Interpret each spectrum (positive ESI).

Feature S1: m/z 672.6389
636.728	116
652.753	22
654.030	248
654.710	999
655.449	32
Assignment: Ion formula C41H84NO5+; adduct and structure open. What was isolated is the M+2 isotope of that ion. Observed at 1461 s.

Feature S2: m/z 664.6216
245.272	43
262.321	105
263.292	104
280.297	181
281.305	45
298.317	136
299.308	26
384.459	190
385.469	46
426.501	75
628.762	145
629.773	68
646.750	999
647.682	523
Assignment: Ion formula C42H82NO4+; adduct and structure open. A better scan would help confirm this. Some main peaks are unassigned, so the spectrum may be mixed. Observed at 1461 s.

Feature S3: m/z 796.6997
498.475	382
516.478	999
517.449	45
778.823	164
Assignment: Ion formula C48H94NO7+; adduct and structure open. A better scan would help confirm this. Observed at 1463 s.

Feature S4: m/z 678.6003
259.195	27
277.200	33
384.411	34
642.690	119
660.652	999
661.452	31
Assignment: Tentative composition C42H80NO5+. A better scan would help confirm this. Some main peaks are unassigned, so the spectrum may be mixed. Observed at 1465 s.

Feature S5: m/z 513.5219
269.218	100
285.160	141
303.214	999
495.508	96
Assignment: Ion formula C33H69O3+; adduct and structure open. A better scan would help confirm this. Some main peaks are unassigned, so the spectrum may be mixed. Observed at 1469 s.

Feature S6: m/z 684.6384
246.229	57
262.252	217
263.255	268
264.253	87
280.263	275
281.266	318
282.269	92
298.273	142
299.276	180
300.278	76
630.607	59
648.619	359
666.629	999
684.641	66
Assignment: Tentative composition C42H84NO5+. What was isolated is the M+2 isotope of that ion. Observed at 1470 s.

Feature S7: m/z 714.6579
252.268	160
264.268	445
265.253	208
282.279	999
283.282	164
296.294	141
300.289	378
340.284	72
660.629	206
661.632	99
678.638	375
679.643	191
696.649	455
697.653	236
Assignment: Tentatively the lipid Cer 43:0;O5 (C43H87NO6, [M+H]+). Observed at 1471 s.
Peak assignments: 252.268 C17H34N+; 264.268 C18H34N+; 265.253 C18H33O+; 282.279 C18H36NO+; 296.294 C19H38NO+; 300.289 C18H38NO2+; 340.284 C20H38NO3+; 660.629 C43H82NO3+ loss of 3 H2O; 678.638 C43H84NO4+ loss of 2 H2O; 696.649 C43H86NO5+ loss of H2O

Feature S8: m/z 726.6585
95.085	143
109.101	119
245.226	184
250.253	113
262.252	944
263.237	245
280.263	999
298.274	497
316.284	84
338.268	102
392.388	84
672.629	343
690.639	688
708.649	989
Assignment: Tentatively the lipid Cer 44:1;O5 (C44H87NO6, [M+H]+). Observed at 1474 s.
Peak assignments: 95.085 C7H11+; 109.101 C8H13+; 245.226 C18H29+; 250.253 C17H32N+; 262.252 C18H32N+; 263.237 C18H31O+; 280.263 C18H34NO+; 298.274 C18H36NO2+; 316.284 C18H38NO3+; 338.268 C20H36NO3+; 392.388 C26H50NO+; 672.629 C44H82NO3+ loss of 3 H2O; 690.639 C44H84NO4+ loss of 2 H2O; 708.649 C44H86NO5+ loss of H2O

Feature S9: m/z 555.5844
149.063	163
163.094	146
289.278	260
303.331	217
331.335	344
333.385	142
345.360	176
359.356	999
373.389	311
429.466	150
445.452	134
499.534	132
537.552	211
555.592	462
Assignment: Ion formula C40H75+; adduct and structure open. A better scan would help confirm this. Some main peaks are unassigned, so the spectrum may be mixed. Observed at 1478 s.

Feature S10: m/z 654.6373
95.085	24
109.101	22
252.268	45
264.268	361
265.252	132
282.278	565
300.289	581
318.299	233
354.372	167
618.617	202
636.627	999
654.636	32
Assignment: Probably Cer 41:0;O3, C41H83NO4, as [M+H]+. Observed at 1482 s.
Peak assignments: 252.268 C17H34N+; 264.268 C18H34N+; 265.252 C18H33O+; 282.278 C18H36NO+; 300.289 C18H38NO2+; 318.299 C18H40NO3+; 354.372 C23H48NO+; 618.617 C41H80NO2+ loss of 2 H2O; 636.627 C41H82NO3+ loss of H2O; 654.636 C41H84NO4+ precursor

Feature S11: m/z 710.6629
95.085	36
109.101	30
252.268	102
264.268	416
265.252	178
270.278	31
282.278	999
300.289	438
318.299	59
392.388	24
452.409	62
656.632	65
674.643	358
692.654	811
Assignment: Tentatively the lipid Cer 44:1;O4 (C44H87NO5, [M+H]+). Observed at 1483 s.
Peak assignments: 252.268 C17H34N+; 264.268 C18H34N+; 265.252 C18H33O+; 282.278 C18H36NO+; 300.289 C18H38NO2+; 318.299 C18H40NO3+; 452.409 C28H54NO3+; 656.632 C44H82NO2+ loss of 3 H2O; 674.643 C44H84NO3+ loss of 2 H2O; 692.654 C44H86NO4+ loss of H2O

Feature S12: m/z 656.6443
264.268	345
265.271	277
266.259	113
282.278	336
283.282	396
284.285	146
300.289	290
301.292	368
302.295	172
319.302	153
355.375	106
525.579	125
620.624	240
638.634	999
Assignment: Neutral losses: H2O to 638.634, 2 H2O to 620.624. Observed at 1484 s.

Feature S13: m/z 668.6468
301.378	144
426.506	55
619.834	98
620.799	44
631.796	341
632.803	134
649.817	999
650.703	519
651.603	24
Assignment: Reads as inorganic or metal-containing ion. Observed at 1486 s.

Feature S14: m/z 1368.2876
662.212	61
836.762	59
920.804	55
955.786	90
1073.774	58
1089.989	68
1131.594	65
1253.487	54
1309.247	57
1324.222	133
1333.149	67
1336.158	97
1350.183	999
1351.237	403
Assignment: Ion formula C84H171N2O10+; adduct and structure open. This ion alone may not settle the call. Some main peaks are unassigned, so the spectrum may be mixed. Observed at 1487 s.

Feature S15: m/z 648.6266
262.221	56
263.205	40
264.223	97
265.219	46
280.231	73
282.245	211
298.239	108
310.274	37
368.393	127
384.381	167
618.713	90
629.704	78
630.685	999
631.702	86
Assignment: Ion formula C42H82NO3+; adduct and structure open. A better scan would help confirm this. Observed at 1488 s.

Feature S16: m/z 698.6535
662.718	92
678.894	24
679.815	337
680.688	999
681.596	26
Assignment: Tentative composition C43H86NO5+. What was isolated is the M+2 isotope of that ion. Observed at 1492 s.

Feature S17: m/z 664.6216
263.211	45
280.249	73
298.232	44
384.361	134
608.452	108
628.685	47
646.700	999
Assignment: Ion formula C42H82NO4+; adduct and structure open. A better scan would help confirm this. Observed at 1493 s.

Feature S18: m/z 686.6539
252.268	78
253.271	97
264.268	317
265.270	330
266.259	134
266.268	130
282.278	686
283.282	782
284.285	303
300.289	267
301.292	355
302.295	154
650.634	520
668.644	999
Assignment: Tentative composition C42H86NO5+. What was isolated is the M+2 isotope of that ion. Observed at 1495 s.

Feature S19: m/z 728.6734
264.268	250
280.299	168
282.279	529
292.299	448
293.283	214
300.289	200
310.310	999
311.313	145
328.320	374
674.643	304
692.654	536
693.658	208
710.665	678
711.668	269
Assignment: Tentatively the lipid Cer 44:0;O5 (C44H89NO6, [M+H]+). Observed at 1495 s.
Peak assignments: 264.268 C18H34N+; 280.299 C19H38N+; 282.279 C18H36NO+; 292.299 C20H38N+; 293.283 C20H37O+; 300.289 C18H38NO2+; 310.310 C20H40NO+; 328.320 C20H42NO2+; 674.643 C44H84NO3+ loss of 3 H2O; 692.654 C44H86NO4+ loss of 2 H2O; 710.665 C44H88NO5+ loss of H2O

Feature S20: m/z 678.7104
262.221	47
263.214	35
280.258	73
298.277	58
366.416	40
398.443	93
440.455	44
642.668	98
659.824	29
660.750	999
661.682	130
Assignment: Reads as inorganic or metal-containing ion. A better scan would help confirm this. Observed at 1497 s.

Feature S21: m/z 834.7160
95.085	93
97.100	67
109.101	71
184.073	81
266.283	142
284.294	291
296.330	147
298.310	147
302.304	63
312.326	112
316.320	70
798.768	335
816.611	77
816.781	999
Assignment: Small ions: 109.101 C8H13+, 97.100 C7H13+, 95.085 C7H11+. Observed at 1499 s.

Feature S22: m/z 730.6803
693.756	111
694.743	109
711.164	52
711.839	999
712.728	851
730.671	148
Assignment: Tentative composition C44H90NO6+. What was isolated is the M+2 isotope of that ion. Observed at 1499 s.

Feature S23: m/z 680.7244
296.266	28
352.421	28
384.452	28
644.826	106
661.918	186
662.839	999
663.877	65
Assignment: Reads as inorganic or metal-containing ion. Observed at 1503 s.

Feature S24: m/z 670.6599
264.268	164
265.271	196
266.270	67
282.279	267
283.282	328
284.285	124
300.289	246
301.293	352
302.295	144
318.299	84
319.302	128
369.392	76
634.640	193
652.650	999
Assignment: Ion formula C42H86NO4+; adduct and structure open. What was isolated is the M+2 isotope of that ion. Observed at 1506 s.

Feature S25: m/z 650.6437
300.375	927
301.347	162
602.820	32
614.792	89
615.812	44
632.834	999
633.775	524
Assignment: Reads as inorganic or metal-containing ion. Observed at 1507 s.

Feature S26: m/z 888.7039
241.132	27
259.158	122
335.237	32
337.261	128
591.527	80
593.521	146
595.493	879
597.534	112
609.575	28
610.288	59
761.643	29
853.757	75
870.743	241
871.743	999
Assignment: Tentative composition C57H94NO6+. Observed at 1508 s.

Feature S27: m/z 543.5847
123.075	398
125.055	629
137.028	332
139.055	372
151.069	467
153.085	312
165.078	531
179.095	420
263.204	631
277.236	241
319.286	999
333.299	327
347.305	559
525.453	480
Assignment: Tentative composition C39H75+. A better scan would help confirm this. Some main peaks are unassigned, so the spectrum may be mixed. Observed at 1511 s.

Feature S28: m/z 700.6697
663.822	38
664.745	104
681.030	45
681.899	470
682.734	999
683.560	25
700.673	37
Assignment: Tentative composition C43H88NO5+. What was isolated is the M+2 isotope of that ion. Observed at 1512 s.

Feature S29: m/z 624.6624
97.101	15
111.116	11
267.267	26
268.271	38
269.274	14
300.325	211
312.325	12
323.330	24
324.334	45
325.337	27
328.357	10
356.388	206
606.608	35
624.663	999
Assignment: Tentative composition C41H86NO2+. A better scan would help confirm this. Observed at 1515 s.
Peak assignments: 97.101 C7H13+; 111.116 C8H15+; 267.267 C18H35O+; 300.325 C19H42NO+; 312.325 C20H42NO+; 323.330 C22H43O+; 328.357 C21H46NO+; 356.388 C23H50NO+; 624.663 C41H86NO2+ precursor

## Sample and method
Source given for the study: soil microbial community
Acquired on: LTQ Orbitrap Velos Pro
This injection: material: arid grassland soil; method: LC-MS/MS positive mode, reversed-phase lipidomics; time: 30 min after wet-up; treatment: rewetting with water to 19% gravimetric water
Data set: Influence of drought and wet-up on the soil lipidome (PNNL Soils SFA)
Keywords: soil lipidomics, drought, wet-up
